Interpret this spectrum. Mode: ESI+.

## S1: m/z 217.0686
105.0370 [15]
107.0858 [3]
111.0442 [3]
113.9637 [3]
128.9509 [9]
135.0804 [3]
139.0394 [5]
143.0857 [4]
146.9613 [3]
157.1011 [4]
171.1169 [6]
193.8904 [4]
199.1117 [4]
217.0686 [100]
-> Best ion formula, uncertain: C7H14NaO6+. This scan alone may not settle the call. Observed at 0.8 min.

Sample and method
Source given for the study: environmental samples
MS platform: Q Exactive
Study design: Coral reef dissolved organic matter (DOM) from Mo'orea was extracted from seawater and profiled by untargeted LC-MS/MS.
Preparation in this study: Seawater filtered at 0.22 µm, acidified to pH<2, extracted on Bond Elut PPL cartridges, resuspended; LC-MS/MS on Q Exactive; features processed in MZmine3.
Method: Q Exactive LC-MS/MS, PPL extract
Setting: coral reef, Mo'orea
Material: seawater DOM (PPL extract)
Dataset: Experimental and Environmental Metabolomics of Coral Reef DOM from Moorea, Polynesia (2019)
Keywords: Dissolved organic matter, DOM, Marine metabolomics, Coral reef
